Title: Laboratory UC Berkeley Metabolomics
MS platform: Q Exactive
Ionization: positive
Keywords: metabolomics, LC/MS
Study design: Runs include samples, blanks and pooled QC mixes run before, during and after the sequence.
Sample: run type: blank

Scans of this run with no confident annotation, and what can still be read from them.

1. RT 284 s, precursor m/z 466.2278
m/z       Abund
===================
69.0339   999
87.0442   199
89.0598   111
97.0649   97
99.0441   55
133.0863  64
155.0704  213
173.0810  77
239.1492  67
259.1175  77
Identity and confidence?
Tentatively CC(O)CC(=O)OC(C)CC(=O)OC(C)CC(=O)OC(C)CC(=O)OC(C)CC(=O)O (C20H32O11, [M+NH4]+). Likely class: Carboxylic acids and derivatives. Estimated probability 0.63.
Possible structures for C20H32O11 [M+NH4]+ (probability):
CC(O)CC(=O)OC(C)CC(=O)OC(C)CC(=O)OC(C)CC(=O)OC(C)CC(=O)O 63%
something else 37%
Peak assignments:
259.1175 = C12H19O6+
239.1492 = C10H23O6+
173.0810 = C8H13O4+
155.0704 = C8H11O3+
133.0863 = C6H13O3+
99.0441 = C5H7O2+
97.0649 = C6H9O+
89.0598 = C4H9O2+
87.0442 = C4H7O2+
69.0339 = C4H5O+

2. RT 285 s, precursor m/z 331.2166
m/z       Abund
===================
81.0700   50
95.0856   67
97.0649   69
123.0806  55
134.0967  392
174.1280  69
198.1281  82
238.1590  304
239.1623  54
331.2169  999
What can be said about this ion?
Low-mass fragments fit 174.1280 C12H16N+, 134.0967 C9H12N+, 123.0806 C8H11O+, 97.0649 C6H9O+, 95.0856 C7H11+, 81.0700 C6H9+. Candidate ion formulas, none certain: C23H27N2+ 0.28; C15H31N4O2S+ 0.09.

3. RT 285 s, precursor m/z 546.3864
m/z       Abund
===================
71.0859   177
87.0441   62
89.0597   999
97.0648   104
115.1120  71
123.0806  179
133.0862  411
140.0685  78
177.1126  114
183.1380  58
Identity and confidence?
Low-mass fragments fit 133.0862 C6H13O3+, 123.0806 C8H11O+, 115.1120 C7H15O+, 97.0648 C6H9O+, 89.0597 C4H9O2+, 87.0441 C4H7O2+, 71.0859 C5H11+. Often a marker: 133.0862 (polyethylene glycol unit), 89.0597 (polyethylene glycol unit); isomers are possible.

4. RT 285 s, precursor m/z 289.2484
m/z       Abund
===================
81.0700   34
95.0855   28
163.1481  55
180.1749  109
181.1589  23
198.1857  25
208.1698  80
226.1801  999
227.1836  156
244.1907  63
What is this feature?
Ion formula probably C15H33N2O3+. Estimated probability 0.61.
Peak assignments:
244.1907 = C13H26NO3+
226.1801 = C13H24NO2+
208.1698 = C13H22NO+
180.1749 = C12H22N+
163.1481 = C12H19+

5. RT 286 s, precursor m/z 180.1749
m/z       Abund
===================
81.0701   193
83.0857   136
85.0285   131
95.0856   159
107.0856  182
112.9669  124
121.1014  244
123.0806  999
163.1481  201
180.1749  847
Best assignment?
The ion is C12H22N+. Possibly formed in the source. Estimated probability 0.99.
Peak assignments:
180.1749 = C12H22N+ (precursor)
163.1481 = C12H19+
121.1014 = C9H13+
107.0856 = C8H11+
95.0856 = C7H11+
83.0857 = C6H11+
81.0701 = C6H9+

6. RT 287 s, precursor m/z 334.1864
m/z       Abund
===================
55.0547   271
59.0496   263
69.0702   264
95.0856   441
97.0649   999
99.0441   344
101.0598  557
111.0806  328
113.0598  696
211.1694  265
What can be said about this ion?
Likely formula C15H24O7 ([M+NH4]+, ion C15H28NO7+). Estimated probability 0.90.
Possible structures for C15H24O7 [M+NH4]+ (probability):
CC1(C)OCC(C2OC(C)(C)OC2C2OC(C)(C)OC2=O)O1 11%
something else 89%
Peak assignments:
211.1694 = C13H23O2+
113.0598 = C6H9O2+
111.0806 = C7H11O+
101.0598 = C5H9O2+
99.0441 = C5H7O2+
97.0649 = C6H9O+
95.0856 = C7H11+
69.0702 = C5H9+
59.0496 = C3H7O+
55.0547 = C4H7+

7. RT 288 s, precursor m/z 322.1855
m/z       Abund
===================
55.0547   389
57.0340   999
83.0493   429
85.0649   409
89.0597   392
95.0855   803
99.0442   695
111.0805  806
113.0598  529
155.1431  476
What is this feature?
Likely formula C14H24O7 ([M+NH4]+, ion C14H28NO7+). Estimated probability 0.74.
Peak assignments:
155.1431 = C10H19O+
113.0598 = C6H9O2+
111.0805 = C7H11O+
99.0442 = C5H7O2+
95.0855 = C7H11+
89.0597 = C4H9O2+
85.0649 = C5H9O+
83.0493 = C5H7O+
57.0340 = C3H5O+
55.0547 = C4H7+

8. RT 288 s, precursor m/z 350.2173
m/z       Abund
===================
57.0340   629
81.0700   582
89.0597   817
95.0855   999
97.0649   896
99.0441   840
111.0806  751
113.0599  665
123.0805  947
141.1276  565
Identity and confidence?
Ion formula probably C16H32NO7+. Estimated probability 0.57.
Peak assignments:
141.1276 = C9H17O+
123.0805 = C8H11O+
113.0599 = C6H9O2+
111.0806 = C7H11O+
99.0441 = C5H7O2+
97.0649 = C6H9O+
95.0855 = C7H11+
89.0597 = C4H9O2+
81.0700 = C6H9+
57.0340 = C3H5O+

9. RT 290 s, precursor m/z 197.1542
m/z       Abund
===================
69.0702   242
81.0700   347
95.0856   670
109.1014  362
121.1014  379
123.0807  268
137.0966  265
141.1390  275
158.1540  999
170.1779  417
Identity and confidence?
The ion is C12H21O2+. Estimated probability 0.91.
Peak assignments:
137.0966 = C9H13O+
123.0807 = C8H11O+
121.1014 = C9H13+
109.1014 = C8H13+
95.0856 = C7H11+
81.0700 = C6H9+
69.0702 = C5H9+

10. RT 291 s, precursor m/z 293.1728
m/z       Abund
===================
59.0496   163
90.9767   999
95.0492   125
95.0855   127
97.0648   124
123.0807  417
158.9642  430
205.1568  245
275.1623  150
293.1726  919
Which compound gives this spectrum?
The ion is C15H26NaO4+. This ion alone may not settle the call. Estimated probability 0.95.
Peak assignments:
293.1726 = C15H26NaO4+ (precursor)
275.1623 = C15H24NaO3+
205.1568 = C12H22NaO+
123.0807 = C8H11O+
97.0648 = C6H9O+
95.0855 = C7H11+
95.0492 = C6H7O+
59.0496 = C3H7O+

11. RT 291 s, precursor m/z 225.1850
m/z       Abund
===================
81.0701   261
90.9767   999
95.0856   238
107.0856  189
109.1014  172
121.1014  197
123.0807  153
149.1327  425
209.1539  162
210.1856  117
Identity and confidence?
Likely formula C14H24O2 ([M+H]+, ion C14H25O2+). Estimated probability 0.88.
Peak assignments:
209.1539 = C13H21O2+
149.1327 = C11H17+
123.0807 = C8H11O+
121.1014 = C9H13+
109.1014 = C8H13+
107.0856 = C8H11+
95.0856 = C7H11+
81.0701 = C6H9+

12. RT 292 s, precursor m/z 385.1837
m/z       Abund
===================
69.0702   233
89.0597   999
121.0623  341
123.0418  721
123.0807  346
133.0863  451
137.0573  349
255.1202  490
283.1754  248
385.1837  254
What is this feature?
Low-mass fragments fit 133.0863 C6H13O3+, 123.0807 C8H11O+, 89.0597 C4H9O2+, 69.0702 C5H9+. Often a marker: 133.0863 (polyethylene glycol unit), 89.0597 (polyethylene glycol unit); isomers are possible.

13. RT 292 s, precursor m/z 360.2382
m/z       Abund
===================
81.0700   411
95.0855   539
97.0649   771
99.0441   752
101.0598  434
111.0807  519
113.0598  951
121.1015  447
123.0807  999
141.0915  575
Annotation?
Likely formula C18H30O6 ([M+NH4]+, ion C18H34NO6+). Estimated probability 0.88.
Peak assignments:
141.0915 = C8H13O2+
123.0807 = C8H11O+
121.1015 = C9H13+
113.0598 = C6H9O2+
111.0807 = C7H11O+
101.0598 = C5H9O2+
99.0441 = C5H7O2+
97.0649 = C6H9O+
95.0855 = C7H11+
81.0700 = C6H9+

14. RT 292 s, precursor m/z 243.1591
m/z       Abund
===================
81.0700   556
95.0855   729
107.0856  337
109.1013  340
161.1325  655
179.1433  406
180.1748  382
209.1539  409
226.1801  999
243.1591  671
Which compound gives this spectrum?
The ion is C13H23O4+. Estimated probability 1.00.
Peak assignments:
243.1591 = C13H23O4+ (precursor)
179.1433 = C12H19O+
161.1325 = C12H17+
109.1013 = C8H13+
107.0856 = C8H11+
95.0855 = C7H11+
81.0700 = C6H9+

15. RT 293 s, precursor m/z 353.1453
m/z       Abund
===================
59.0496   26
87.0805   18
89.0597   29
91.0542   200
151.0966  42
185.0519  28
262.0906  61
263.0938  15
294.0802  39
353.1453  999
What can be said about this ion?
Likely Benzyltriphenylphosphonium, c1ccc(C[P+](c2ccccc2)(c2ccccc2)c2ccccc2)cc1 (C25H22P, [M]+).

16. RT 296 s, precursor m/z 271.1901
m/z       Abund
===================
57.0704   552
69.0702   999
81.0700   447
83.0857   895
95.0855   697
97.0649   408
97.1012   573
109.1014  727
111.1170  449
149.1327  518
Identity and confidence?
Ion formula probably C15H27O4+. Estimated probability 0.89.
Peak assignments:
149.1327 = C11H17+
111.1170 = C8H15+
109.1014 = C8H13+
97.1012 = C7H13+
97.0649 = C6H9O+
95.0855 = C7H11+
83.0857 = C6H11+
81.0700 = C6H9+
69.0702 = C5H9+
57.0704 = C4H9+

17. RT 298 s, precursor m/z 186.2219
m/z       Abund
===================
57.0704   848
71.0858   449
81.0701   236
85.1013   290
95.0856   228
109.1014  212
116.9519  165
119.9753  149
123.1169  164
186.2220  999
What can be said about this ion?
The ion is C12H28N+.

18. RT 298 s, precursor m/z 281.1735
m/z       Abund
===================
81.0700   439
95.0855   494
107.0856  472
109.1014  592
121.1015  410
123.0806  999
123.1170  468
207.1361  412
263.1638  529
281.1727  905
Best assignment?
Neutral losses: H2O to 263.1638. Candidate ion formulas, none certain: C10H26N4O3P+ 0.52. If right, neutral C10H25N4O3P, [M+H]+. Under C10H26N4O3P+: peaks explained: 109.1014 C8H13+, 107.0856 C8H11+, 95.0855 C7H11+, 81.0700 C6H9+.

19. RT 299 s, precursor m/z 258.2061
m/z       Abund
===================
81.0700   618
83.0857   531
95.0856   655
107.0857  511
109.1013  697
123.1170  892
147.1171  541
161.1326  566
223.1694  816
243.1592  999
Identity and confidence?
Likely formula C14H24O3 ([M+NH4]+, ion C14H28NO3+). Estimated probability 0.83.
Peak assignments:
223.1694 = C14H23O2+
161.1326 = C12H17+
147.1171 = C11H15+
123.1170 = C9H15+
109.1013 = C8H13+
107.0857 = C8H11+
95.0856 = C7H11+
83.0857 = C6H11+
81.0700 = C6H9+

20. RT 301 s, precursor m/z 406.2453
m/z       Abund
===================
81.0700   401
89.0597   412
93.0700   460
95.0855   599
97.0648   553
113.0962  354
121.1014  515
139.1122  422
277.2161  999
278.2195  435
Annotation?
Low-mass fragments fit 139.1122 C9H15O+, 121.1014 C9H13+, 113.0962 C7H13O+, 97.0648 C6H9O+, 95.0855 C7H11+, 93.0700 C7H9+, 89.0597 C4H9O2+, 81.0700 C6H9+. Often a marker: 89.0597 (polyethylene glycol unit); isomers are possible.

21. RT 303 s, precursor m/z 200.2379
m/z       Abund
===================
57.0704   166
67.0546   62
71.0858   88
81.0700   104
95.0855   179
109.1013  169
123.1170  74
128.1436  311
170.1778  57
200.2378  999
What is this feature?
Low-mass fragments fit 128.1436 C8H18N+, 71.0858 C5H11+, 57.0704 C4H9+.

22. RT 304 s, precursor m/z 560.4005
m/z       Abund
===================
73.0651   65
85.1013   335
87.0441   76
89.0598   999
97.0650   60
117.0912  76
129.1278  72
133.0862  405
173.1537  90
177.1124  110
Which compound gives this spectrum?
Tentatively CCCCCCOCCOCCOCCOCCOCCOCCOCCOCCOCCOCCO (C26H54O11, [M+NH4]+). Likely class: Organooxygen compounds. Estimated probability 0.51.
Possible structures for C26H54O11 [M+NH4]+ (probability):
CCCCCCOCCOCCOCCOCCOCCOCCOCCOCCOCCOCCO 51%
CCC(C)CCOCCOCCOCCOCCOCCOCCOCCOCCOCCOCCO (in silico) 3%
something else 46%
Peak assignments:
177.1124 = C8H17O4+
173.1537 = C10H21O2+
133.0862 = C6H13O3+
129.1278 = C8H17O+
117.0912 = C6H13O2+
97.0650 = C6H9O+
89.0598 = C4H9O2+
87.0441 = C4H7O2+
85.1013 = C6H13+
73.0651 = C4H9O+

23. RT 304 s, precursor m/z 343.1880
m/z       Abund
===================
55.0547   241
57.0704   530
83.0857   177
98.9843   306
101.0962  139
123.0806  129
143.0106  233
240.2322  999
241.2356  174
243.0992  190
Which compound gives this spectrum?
Ion formula probably C14H32O7P+. Estimated probability 0.54.
Possible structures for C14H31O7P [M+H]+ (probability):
bis(2-butoxyethyl) 2-hydroxyethyl phosphate, CCCCOCCOP(=O)(OCCO)OCCOCCCC 27%
something else 73%
Peak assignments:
243.0992 = C8H20O6P+
143.0106 = C2H8O5P+
123.0806 = C8H11O+
101.0962 = C6H13O+
98.9843 = H4O4P+
83.0857 = C6H11+
57.0704 = C4H9+
55.0547 = C4H7+

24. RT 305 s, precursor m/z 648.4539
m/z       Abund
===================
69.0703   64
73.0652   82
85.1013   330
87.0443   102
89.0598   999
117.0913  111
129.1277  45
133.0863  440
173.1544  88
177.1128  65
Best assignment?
Tentatively CCCCCCOCCOCCOCCOCCOCCOCCOCCOCCOCCOCCOCCOCCO (C30H62O13, [M+NH4]+). Likely class: Organooxygen compounds. Estimated probability 0.52.
Possible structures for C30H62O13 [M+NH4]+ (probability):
CCCCCCOCCOCCOCCOCCOCCOCCOCCOCCOCCOCCOCCOCCO 52%
CCC(C)CCOCCOCCOCCOCCOCCOCCOCCOCCOCCOCCOCCOCCO (in silico) 3%
something else 45%
Peak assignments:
177.1128 = C8H17O4+
173.1544 = C10H21O2+
133.0863 = C6H13O3+
129.1277 = C8H17O+
117.0913 = C6H13O2+
89.0598 = C4H9O2+
87.0443 = C4H7O2+
85.1013 = C6H13+
73.0652 = C4H9O+
69.0703 = C5H9+

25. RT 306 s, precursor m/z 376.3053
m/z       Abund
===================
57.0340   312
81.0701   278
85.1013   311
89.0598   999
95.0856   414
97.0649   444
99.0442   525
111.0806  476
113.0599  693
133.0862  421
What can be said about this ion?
Likely formula C20H38O5 ([M+NH4]+, ion C20H42NO5+). Estimated probability 0.77.
Peak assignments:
113.0599 = C6H9O2+
111.0806 = C7H11O+
99.0442 = C5H7O2+
97.0649 = C6H9O+
95.0856 = C7H11+
85.1013 = C6H13+
81.0701 = C6H9+
57.0340 = C3H5O+

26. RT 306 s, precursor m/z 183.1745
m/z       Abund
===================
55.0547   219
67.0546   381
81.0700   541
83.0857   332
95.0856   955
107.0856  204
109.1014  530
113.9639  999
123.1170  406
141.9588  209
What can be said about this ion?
The ion is C12H23O+. Estimated probability 1.00.
Peak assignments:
123.1170 = C9H15+
109.1014 = C8H13+
95.0856 = C7H11+
83.0857 = C6H11+
81.0700 = C6H9+
67.0546 = C5H7+
55.0547 = C4H7+

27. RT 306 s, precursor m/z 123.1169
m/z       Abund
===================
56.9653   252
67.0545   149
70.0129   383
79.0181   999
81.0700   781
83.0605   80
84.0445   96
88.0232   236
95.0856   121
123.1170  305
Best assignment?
Ion formula probably C9H15+.

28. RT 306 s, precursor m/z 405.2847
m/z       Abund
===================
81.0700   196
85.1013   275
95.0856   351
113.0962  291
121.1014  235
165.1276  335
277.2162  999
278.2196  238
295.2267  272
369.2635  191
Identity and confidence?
Tentatively the lipid MG 18:1;O3 (C21H40O7, [M+H]+). Estimated probability 0.53.
Peak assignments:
369.2635 = C21H37O5+
295.2267 = C18H31O3+
277.2162 = C18H29O2+
165.1276 = C11H17O+
121.1014 = C9H13+
113.0962 = C7H13O+
95.0856 = C7H11+
85.1013 = C6H13+
81.0700 = C6H9+

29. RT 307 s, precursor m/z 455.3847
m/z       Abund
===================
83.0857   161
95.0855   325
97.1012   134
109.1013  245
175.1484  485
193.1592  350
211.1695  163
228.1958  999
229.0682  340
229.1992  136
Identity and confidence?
Ion formula probably C26H51N2O4+. Estimated probability 0.61.
Peak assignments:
228.1958 = C13H26NO2+
211.1695 = C13H23O2+
193.1592 = C13H21O+
175.1484 = C13H19+
109.1013 = C8H13+
97.1012 = C7H13+
95.0855 = C7H11+
83.0857 = C6H11+

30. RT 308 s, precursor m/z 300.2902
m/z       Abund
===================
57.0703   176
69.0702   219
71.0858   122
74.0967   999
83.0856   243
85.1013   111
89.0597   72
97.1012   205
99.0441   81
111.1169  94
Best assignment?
Ion formula probably C18H38NO2+. Estimated probability 0.82.
Peak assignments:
111.1169 = C8H15+
99.0441 = C5H7O2+
97.1012 = C7H13+
85.1013 = C6H13+
83.0856 = C6H11+
74.0967 = C4H12N+
71.0858 = C5H11+
69.0702 = C5H9+
57.0703 = C4H9+

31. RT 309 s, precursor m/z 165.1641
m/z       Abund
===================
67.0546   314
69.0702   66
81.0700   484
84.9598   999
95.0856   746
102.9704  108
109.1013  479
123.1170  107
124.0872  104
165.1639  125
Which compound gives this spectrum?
Ion formula probably C12H21+. Estimated probability 0.89.
Possible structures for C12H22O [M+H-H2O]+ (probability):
2,4,8-trimethylnona-2,7-dien-4-ol, CC(C)=CCCC(C)(O)C=C(C)C 16%
Geosmin, CC1CCCC2(C)CCCCC12O 4%
something else 80%
Peak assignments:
165.1639 = C12H21+ (precursor)
123.1170 = C9H15+
109.1013 = C8H13+
95.0856 = C7H11+
81.0700 = C6H9+
69.0702 = C5H9+
67.0546 = C5H7+

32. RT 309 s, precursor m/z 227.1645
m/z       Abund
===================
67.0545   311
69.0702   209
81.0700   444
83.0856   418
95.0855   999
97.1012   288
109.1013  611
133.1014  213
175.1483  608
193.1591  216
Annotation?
Likely formula C13H22O3 ([M+H]+, ion C13H23O3+). Estimated probability 0.73.
Peak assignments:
133.1014 = C10H13+
109.1013 = C8H13+
97.1012 = C7H13+
95.0855 = C7H11+
83.0856 = C6H11+
81.0700 = C6H9+
69.0702 = C5H9+
67.0545 = C5H7+

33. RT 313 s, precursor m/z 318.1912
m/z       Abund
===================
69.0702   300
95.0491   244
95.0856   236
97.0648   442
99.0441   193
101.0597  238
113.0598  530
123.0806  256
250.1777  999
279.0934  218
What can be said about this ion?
Likely formula C15H24O6 ([M+NH4]+, ion C15H28NO6+). Estimated probability 0.82.
Peak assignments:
123.0806 = C8H11O+
113.0598 = C6H9O2+
101.0597 = C5H9O2+
99.0441 = C5H7O2+
97.0648 = C6H9O+
95.0856 = C7H11+
95.0491 = C6H7O+
69.0702 = C5H9+

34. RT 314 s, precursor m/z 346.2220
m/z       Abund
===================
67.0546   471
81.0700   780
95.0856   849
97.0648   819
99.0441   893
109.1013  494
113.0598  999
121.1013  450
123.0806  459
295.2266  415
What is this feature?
Likely formula C17H28O6 ([M+NH4]+, ion C17H32NO6+). Estimated probability 0.84.
Peak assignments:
123.0806 = C8H11O+
121.1013 = C9H13+
113.0598 = C6H9O2+
109.1013 = C8H13+
99.0441 = C5H7O2+
97.0648 = C6H9O+
95.0856 = C7H11+
81.0700 = C6H9+
67.0546 = C5H7+
